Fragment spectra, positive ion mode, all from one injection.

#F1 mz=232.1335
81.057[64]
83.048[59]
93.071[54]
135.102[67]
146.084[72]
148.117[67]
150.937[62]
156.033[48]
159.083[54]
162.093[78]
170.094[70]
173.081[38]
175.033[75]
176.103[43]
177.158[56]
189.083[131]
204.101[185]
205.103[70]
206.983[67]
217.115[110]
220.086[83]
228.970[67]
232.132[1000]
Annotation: Likely formula C14H17NO2 ([M+H]+, ion C14H18NO2+). tR 5.9 min.

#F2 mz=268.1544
122.073[59]
123.082[25]
147.118[38]
151.112[1000] <C10H15O+ (loss of C4H7NO3)>
152.116[166]
165.123[55]
193.125[29]
268.154[806] <C14H22NO4+ precursor>
Annotation: Tentative composition C14H22NO4+. This scan alone may not settle the call. Estimated probability 0.77. tR 6.0 min.

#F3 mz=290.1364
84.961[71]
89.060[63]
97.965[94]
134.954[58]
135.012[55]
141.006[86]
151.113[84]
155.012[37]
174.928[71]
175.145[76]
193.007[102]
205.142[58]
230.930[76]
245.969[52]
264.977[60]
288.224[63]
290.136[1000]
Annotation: Tentative composition C14H21NNaO4+. Another ion of the same compound would help confirm this. tR 6.0 min.

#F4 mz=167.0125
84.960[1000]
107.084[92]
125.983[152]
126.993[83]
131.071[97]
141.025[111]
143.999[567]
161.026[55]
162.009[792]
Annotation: Reads as calcium adduct ion (CaC5H7N2O2+). This scan alone may not settle the call. Estimated probability 0.78. tR 6.2 min.

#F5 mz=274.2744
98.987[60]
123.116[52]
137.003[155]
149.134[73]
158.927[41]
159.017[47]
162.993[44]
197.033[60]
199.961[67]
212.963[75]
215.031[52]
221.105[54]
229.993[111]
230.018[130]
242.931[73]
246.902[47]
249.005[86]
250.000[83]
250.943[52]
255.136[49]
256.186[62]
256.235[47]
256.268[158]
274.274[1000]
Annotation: Tentative composition C16H36NO2+. tR 6.6 min.

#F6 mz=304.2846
85.102[11] <C6H13+>
86.062[8]
102.053[5]
113.137[6]
116.066[6]
118.087[24] <C5H12NO2+ (loss of C12H26O)>
122.081[173] <C4H12NO3+ (loss of C13H26)>
151.031[6]
224.937[6]
232.962[6]
233.055[9]
234.032[6]
256.260[34]
285.122[6]
302.268[25]
302.761[7]
304.284[1000] <C17H38NO3+ precursor>
Annotation: Tentative composition C17H38NO3+. This scan alone may not settle the call. Estimated probability 0.77. tR 6.9 min.

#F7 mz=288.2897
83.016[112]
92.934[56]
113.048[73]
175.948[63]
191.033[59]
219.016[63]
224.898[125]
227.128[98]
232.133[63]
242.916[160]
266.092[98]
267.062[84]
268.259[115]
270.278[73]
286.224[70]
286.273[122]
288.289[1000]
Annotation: Ion formula C17H38NO2+; adduct and structure open. This scan alone may not settle the call. tR 6.9 min.

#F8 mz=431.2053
81.034[66] <C5H5O+>
87.043[63] <C4H7O2+>
91.053[81]
107.085[121] <C8H11+>
111.045[61] <C6H7O2+>
119.086[377] <C9H11+>
120.086[69]
129.049[84]
133.031[55]
133.064[1000] <C9H9O+>
133.120[55]
134.068[231]
135.078[130]
166.037[92]
185.012[69]
224.941[66]
234.985[69]
246.912[98]
252.936[75]
266.954[55]
281.133[72] <C22H17+ (loss of C2H14O7)>
287.117[63]
297.128[239] <C22H17O+ (loss of C2H14O6)>
298.137[196]
300.112[55]
305.914[66]
318.959[101]
334.098[69]
346.987[81]
360.934[69]
365.954[84]
387.224[58]
391.118[58]
415.223[233]
417.221[63]
429.293[334]
Annotation: Tentative composition C24H31O7+. This scan alone may not settle the call. Estimated probability 0.81. tR 6.9 min.

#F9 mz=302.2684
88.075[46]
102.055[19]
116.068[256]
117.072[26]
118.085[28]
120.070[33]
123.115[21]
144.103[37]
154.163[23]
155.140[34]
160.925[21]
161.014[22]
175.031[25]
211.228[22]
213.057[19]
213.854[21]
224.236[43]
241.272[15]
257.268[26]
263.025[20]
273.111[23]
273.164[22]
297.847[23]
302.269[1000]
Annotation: Tentative composition C17H36NO3+. This scan alone may not settle the call. tR 7.1 min.

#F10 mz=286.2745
80.947[127]
83.086[109] <C6H11+>
118.084[69]
126.972[76]
127.112[91] <C8H15O+ (loss of C9H21NO)>
164.980[72]
175.037[40]
176.940[69]
209.220[69]
241.237[112]
245.985[76]
262.011[65]
268.263[1000] <C17H34NO+ (loss of H2O)>
269.270[123]
286.278[330]
Annotation: Likely formula C17H35NO2 ([M+H]+, ion C17H36NO2+). Estimated probability 0.79. tR 7.1 min.
Ranked candidates for C17H35NO2 [M+H]+: 3-hydroxy-N-methylhexadecanamide, CCCCCCCCCCCCCC(O)CC(=O)NC 0.08; 3-dehydro-15-methylhexadecasphinganine, CC(C)CCCCCCCCCCCC(=O)C(N)CO 0.06; N-dodecyl-4-hydroxypentanamide, CCCCCCCCCCCCNC(=O)CCC(C)O 0.04; something else 0.82

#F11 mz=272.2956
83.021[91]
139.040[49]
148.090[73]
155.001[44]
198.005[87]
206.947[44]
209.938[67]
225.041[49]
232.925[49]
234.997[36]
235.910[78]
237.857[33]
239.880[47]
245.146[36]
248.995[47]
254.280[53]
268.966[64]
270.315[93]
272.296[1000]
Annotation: Tentative composition C17H38NO+. This scan alone may not settle the call. tR 7.7 min.

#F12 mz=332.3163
81.071[6]
85.100[8] <C6H13+>
90.054[5]
118.085[9] <C5H12NO2+>
122.082[36] <C4H12NO3+>
170.913[5]
202.901[7]
252.271[5]
254.289[6]
270.285[8]
270.954[6]
273.183[5]
276.084[6]
284.295[155] <C18H38NO+ (loss of CH4O2)>
285.295[17]
286.297[6]
288.290[9] <C17H38NO2+ (loss of C2H4O)>
288.945[8]
290.940[8]
291.021[16]
296.283[6]
308.924[5]
310.836[5]
314.303[17]
315.325[6]
316.989[5]
332.317[1000] <C19H42NO3+ precursor>
Annotation: Tentative composition C19H42NO3+. This scan alone may not settle the call. Estimated probability 0.85. tR 7.8 min.

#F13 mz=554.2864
103.018[73]
115.961[126]
120.965[107]
132.987[93]
201.166[73] <C15H21+>
223.155[62] <C10H23O5+>
263.871[79]
269.208[73] <C14H30NaO3+>
298.814[65]
332.343[70]
351.829[70]
377.782[70]
413.268[1000]
413.944[76]
414.273[421]
416.808[70]
418.141[112]
422.873[129]
432.842[65]
433.095[70]
433.389[81]
445.851[62]
458.827[73]
468.813[98]
484.947[70]
493.102[93]
496.871[62]
515.435[70]
515.828[101]
519.502[112]
519.990[73]
528.007[110]
528.996[70]
537.000[93]
537.997[96]
540.502[98]
Annotation: Tentative composition C26H46NNaO8P+. Estimated probability 0.60. tR 8.2 min.

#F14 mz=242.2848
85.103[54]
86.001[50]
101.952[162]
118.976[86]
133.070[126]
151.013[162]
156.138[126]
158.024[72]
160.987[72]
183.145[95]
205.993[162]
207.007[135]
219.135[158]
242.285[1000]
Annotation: Tentative composition C16H36N+. Some main peaks are unassigned, so the spectrum may be mixed. tR 8.2 min.

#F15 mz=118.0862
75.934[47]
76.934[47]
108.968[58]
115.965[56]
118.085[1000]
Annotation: Ion formula C5H12NO2+; adduct and structure open. tR 8.5 min.

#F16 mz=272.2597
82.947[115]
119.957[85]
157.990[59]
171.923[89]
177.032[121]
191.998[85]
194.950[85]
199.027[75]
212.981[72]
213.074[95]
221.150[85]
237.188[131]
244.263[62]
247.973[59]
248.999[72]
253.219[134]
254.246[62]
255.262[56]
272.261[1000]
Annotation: Tentative composition C16H34NO2+. This scan alone may not settle the call. tR 8.6 min.

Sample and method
Organism or sample type: Mus musculus
MS platform: Bruker impact HD (Q-TOF)
Material: urine
Time: embryonic day 17.5
Data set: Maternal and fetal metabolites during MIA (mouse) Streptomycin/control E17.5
